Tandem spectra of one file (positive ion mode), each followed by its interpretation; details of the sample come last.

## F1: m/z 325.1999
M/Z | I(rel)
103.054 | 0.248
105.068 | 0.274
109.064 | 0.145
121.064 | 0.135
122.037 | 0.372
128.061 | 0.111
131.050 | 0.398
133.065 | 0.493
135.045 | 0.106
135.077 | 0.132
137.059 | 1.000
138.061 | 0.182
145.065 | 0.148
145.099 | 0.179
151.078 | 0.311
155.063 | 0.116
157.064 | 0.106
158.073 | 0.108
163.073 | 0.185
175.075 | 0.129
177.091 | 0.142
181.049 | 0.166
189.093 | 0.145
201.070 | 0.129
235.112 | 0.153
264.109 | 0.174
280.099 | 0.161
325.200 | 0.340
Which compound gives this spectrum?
Fragment formulas: 181.049 C9H9O4+, 137.059 C8H9O2+, 133.065 C9H9O+, 103.054 C8H7+. Tentative composition C18H29O5+. Confidence 0.55. Retention 179 s.
Candidates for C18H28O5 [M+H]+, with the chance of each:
COc1cc(CCC(O)CC2(O)CCCCC2CO)ccc1O (0.21)
CCCCCCOCCC(=O)C(O)Cc1ccc(O)c(OC)c1 (0.08)
CCCCC(O)C(CC(=O)CCc1ccc(O)c(OC)c1)OC (0.05)
not listed (0.66)

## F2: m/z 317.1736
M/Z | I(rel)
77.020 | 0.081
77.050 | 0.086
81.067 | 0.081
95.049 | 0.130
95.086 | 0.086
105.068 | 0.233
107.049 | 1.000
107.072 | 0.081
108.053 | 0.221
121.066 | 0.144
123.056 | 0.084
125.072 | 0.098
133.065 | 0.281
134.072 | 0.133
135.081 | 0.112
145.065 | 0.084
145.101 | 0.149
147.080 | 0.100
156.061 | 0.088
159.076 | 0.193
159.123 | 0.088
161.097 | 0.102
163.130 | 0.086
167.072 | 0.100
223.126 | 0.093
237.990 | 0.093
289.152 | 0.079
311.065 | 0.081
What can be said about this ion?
Assigned ions: 133.065 C9H9O+, 107.049 C7H7O+. Ion C19H25O4+, likely [M+H]+ of C19H24O4; structure open. Confidence 0.79. Retention 189 s.

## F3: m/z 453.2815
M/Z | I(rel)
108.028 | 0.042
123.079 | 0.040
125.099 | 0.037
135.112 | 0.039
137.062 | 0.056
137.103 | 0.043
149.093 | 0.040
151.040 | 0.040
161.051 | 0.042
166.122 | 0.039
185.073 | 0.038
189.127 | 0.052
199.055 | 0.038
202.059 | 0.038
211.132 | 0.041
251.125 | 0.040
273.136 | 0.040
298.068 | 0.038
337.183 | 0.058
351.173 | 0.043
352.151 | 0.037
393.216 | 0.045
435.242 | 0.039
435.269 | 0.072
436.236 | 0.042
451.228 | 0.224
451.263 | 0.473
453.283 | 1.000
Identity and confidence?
Low-mass fragments fit 135.112 C5H15N2O2+. No confident formula. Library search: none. Retention 206 s.

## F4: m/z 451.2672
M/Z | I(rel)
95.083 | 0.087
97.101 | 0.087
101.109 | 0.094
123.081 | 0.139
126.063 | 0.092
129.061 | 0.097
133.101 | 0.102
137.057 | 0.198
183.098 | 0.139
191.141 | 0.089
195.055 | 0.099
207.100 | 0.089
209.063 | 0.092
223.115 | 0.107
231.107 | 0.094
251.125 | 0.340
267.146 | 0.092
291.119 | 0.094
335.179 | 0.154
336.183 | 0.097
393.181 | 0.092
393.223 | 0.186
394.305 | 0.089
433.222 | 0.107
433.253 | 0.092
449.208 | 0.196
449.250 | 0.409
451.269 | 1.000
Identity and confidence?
Low-mass fragments fit 133.101 C10H13+, 123.081 C8H11O+, 97.101 C7H13+. No confident formula. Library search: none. Retention 227 s.

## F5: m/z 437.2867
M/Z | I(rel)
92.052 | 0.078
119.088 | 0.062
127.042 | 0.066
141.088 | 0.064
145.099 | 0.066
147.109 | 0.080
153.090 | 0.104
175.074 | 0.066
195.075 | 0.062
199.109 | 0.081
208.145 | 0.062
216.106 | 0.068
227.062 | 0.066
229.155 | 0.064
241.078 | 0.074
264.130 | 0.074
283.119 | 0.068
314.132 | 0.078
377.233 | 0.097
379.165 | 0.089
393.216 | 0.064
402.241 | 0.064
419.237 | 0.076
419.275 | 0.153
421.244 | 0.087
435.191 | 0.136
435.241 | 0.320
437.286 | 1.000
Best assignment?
Losses from the precursor: H2O to 419.275. No confident formula. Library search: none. Retention 233 s.

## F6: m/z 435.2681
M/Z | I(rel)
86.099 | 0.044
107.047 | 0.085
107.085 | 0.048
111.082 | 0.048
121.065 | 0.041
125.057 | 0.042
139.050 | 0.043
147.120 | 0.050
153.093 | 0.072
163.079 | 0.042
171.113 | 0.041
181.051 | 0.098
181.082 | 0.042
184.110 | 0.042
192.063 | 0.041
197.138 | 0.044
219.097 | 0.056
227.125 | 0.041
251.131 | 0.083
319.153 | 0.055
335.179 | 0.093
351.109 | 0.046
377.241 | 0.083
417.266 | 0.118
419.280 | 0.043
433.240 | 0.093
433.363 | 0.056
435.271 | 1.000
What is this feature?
Low-mass fragments fit 139.050 C6H7N2O2+, 107.085 C8H11+. No confident formula. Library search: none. Retention 241 s.

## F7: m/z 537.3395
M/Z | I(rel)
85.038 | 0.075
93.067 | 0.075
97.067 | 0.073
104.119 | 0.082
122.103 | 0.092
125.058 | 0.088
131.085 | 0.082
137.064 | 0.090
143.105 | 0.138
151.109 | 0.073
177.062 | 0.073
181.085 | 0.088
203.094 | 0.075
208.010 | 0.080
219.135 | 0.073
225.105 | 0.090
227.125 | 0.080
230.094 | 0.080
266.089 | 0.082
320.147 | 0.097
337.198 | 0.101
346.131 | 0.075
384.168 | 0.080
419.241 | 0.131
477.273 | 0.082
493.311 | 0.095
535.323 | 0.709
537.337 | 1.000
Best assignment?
Low-mass fragments fit 104.119 C4H14N3+. No confident formula. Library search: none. Retention 255 s.

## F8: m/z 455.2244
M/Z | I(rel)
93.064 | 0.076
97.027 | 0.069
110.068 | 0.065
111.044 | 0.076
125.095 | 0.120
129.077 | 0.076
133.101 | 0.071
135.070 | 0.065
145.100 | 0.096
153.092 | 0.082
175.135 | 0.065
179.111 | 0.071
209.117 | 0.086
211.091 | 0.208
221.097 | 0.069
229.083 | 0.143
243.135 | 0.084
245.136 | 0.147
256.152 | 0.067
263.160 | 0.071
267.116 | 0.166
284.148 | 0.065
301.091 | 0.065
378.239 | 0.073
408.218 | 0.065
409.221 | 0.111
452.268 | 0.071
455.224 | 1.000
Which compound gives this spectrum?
Losses from the precursor: CH2O2 to 409.221. Tentative composition C21H36NaO9+. This scan alone may not settle the call. Confidence 0.80. Retention 259 s.

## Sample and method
Source: Homo sapiens
Acquired on: maXis
This injection: treatment: immunosuppressant therapy after organ transplant; extract: methanol 100%; side: Right; time: clinic visit; material: hand skin swab; clinical group: transplant recipients, chronic illness; method: reverse phase C18, ESI positive, maXis Impact HD
Study: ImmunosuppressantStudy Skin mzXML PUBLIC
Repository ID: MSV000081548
